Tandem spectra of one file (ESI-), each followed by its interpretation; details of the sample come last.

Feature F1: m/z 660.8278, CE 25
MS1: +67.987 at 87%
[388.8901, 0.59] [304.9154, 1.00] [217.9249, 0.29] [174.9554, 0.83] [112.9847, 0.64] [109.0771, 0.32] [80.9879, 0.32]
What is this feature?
Reads as inorganic or metal-containing ion. RT = 303 s

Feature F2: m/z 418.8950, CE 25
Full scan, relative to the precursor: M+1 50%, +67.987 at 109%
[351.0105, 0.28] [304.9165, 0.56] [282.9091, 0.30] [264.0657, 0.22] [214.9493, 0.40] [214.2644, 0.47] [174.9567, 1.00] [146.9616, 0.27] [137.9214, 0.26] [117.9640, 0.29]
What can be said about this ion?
Reads as inorganic or metal-containing ion. RT = 294 s

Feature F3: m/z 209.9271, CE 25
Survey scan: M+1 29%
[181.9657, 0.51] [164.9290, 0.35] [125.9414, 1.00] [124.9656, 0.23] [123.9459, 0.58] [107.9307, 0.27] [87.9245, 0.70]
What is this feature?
Reads as inorganic or metal-containing ion. RT = 262 s

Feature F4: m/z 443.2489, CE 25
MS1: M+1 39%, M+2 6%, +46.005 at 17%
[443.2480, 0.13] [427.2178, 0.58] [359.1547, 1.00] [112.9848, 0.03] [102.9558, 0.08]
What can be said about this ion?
Formula candidates: C23H39O6S- (64% of fragment height). If right, neutral C23H40O6S, [M-H]-. If C23H39O6S-: fragment formulas: 427.2178 C22H35O6S-, 359.1547 C17H27O6S-. RT = 362 s

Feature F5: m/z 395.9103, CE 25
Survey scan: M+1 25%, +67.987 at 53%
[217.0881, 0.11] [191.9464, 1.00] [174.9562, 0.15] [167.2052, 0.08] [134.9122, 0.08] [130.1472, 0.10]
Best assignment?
Reads as inorganic or metal-containing ion. RT = 279 s

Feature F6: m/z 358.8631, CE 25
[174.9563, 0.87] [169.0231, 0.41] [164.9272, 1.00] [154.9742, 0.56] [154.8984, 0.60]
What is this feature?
Reads as inorganic or metal-containing ion. RT = 292 s

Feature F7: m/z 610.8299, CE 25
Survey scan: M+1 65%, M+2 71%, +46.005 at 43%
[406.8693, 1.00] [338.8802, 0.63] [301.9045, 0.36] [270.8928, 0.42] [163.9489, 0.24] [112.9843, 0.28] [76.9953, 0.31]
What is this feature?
Reads as inorganic or metal-containing ion. RT = 314 s

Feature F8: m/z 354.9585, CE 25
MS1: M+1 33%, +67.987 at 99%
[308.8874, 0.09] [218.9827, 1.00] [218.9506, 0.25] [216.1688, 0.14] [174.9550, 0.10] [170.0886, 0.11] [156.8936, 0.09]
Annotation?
Reads as inorganic or metal-containing ion. RT = 339 s

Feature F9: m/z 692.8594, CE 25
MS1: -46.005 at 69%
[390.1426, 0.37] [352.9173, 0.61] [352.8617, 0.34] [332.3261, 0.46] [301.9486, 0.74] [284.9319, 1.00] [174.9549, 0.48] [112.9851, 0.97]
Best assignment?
Reads as inorganic or metal-containing ion. RT = 285 s

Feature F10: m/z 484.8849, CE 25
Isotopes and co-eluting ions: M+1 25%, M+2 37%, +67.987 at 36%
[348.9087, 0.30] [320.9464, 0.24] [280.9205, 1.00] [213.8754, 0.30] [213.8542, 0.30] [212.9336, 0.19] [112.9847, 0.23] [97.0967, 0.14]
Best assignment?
Reads as inorganic or metal-containing ion. RT = 307 s

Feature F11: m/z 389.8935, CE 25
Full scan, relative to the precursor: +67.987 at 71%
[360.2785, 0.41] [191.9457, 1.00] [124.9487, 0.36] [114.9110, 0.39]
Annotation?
Reads as inorganic or metal-containing ion. RT = 351 s

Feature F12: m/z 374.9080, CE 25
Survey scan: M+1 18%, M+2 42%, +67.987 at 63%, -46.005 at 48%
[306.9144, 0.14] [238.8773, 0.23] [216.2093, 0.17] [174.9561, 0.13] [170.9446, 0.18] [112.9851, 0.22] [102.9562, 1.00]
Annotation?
Likely salt cluster ion: C5H5O10ClNa5-. RT = 268 s

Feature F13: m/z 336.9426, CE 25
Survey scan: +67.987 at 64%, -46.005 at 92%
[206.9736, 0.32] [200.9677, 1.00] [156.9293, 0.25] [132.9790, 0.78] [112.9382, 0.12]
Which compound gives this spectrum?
Reads as inorganic or metal-containing ion. RT = 271 s

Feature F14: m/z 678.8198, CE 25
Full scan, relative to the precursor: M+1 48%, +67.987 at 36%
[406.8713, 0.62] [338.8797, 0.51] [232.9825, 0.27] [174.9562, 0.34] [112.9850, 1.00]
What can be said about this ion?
Reads as inorganic or metal-containing ion. RT = 283 s

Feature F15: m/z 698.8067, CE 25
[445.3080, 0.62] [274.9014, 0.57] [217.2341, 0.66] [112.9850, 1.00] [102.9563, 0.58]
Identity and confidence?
Reads as inorganic or metal-containing ion. RT = 318 s

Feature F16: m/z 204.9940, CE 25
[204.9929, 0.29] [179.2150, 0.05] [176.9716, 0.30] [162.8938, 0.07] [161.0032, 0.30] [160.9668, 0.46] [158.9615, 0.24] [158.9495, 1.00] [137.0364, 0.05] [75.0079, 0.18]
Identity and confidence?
Reads as inorganic or metal-containing ion. The spectrum may be mixed. RT = 292 s

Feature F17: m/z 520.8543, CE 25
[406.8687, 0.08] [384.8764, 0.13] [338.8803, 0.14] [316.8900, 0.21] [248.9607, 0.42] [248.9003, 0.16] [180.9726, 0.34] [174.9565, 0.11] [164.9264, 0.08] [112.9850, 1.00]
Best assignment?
Reads as inorganic or metal-containing ion. The spectrum may be mixed. RT = 361 s

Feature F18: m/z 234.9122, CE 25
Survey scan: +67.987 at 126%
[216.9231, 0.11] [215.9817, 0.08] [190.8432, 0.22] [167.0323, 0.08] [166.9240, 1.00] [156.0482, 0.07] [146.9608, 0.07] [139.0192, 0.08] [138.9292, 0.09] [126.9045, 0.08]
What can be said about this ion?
Reads as inorganic or metal-containing ion. RT = 286 s

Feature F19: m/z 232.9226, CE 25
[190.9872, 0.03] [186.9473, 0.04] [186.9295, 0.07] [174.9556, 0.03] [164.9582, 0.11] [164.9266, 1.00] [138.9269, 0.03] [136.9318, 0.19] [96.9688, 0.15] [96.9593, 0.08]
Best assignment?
Reads as inorganic or metal-containing ion. The spectrum may be mixed. RT = 299 s

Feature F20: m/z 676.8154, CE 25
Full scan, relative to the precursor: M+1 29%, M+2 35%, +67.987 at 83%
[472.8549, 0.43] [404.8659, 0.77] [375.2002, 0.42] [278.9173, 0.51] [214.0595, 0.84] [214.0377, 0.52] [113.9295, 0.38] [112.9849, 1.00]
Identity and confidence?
Reads as inorganic or metal-containing ion. RT = 311 s

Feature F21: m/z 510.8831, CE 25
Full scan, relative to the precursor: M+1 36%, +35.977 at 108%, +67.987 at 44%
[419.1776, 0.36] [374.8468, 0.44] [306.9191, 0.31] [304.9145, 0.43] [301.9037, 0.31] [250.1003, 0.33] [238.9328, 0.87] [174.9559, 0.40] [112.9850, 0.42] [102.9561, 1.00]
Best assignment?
Reads as inorganic or metal-containing ion. RT = 315 s

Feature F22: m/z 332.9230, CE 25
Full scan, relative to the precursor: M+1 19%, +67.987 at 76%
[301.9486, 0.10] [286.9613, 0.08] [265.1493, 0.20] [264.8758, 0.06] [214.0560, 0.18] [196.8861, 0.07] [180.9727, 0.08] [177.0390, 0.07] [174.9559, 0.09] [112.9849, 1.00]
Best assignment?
Reads as inorganic or metal-containing ion. This scan alone may not settle the call. RT = 326 s

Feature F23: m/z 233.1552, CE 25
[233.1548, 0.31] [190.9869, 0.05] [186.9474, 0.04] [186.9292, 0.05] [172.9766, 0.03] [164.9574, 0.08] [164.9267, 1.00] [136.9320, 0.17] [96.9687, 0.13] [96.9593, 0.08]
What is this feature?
Reads as inorganic or metal-containing ion. The spectrum may be mixed. RT = 356 s

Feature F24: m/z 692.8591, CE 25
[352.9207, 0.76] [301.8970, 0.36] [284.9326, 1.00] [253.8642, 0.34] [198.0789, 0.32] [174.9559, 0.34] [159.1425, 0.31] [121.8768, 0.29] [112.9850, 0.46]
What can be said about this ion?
Reads as inorganic or metal-containing ion. RT = 336 s

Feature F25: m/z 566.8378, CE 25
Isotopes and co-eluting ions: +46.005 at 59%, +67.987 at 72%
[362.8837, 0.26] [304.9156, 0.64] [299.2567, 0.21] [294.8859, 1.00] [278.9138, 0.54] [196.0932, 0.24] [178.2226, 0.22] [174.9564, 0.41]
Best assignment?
Reads as inorganic or metal-containing ion. RT = 367 s

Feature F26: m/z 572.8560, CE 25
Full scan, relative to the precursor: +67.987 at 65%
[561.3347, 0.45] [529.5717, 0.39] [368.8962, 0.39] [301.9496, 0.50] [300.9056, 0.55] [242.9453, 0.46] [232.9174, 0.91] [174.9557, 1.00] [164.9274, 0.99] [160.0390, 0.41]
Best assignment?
Reads as inorganic or metal-containing ion. RT = 283 s

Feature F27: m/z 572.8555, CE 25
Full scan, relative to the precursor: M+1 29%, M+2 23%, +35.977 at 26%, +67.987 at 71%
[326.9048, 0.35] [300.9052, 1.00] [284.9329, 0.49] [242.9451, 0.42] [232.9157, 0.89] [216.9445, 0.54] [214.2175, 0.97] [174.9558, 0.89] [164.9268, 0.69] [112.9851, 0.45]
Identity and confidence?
Reads as inorganic or metal-containing ion. RT = 330 s

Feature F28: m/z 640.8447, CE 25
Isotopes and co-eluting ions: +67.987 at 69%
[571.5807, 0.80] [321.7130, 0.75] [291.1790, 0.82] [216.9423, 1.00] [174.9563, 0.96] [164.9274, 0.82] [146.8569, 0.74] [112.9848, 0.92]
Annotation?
Reads as inorganic or metal-containing ion. RT = 305 s

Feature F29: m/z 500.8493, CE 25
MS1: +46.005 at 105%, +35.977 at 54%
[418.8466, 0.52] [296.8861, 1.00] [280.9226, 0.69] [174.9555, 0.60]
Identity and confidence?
Reads as inorganic or metal-containing ion. RT = 329 s

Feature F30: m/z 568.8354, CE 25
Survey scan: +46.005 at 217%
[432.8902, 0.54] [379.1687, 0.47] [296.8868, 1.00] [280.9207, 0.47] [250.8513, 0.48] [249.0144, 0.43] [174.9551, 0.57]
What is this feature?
Reads as inorganic or metal-containing ion. RT = 315 s

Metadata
Sample origin: Homo sapiens
Acquired on: ABI Sciex 6600 TripleTOF
Preparation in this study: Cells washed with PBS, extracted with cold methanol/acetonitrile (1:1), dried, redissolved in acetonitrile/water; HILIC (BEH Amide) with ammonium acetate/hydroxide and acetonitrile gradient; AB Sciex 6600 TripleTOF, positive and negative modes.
Material: Cultured cells
Strain: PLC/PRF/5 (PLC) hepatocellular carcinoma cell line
Genotype: wild type
Sample: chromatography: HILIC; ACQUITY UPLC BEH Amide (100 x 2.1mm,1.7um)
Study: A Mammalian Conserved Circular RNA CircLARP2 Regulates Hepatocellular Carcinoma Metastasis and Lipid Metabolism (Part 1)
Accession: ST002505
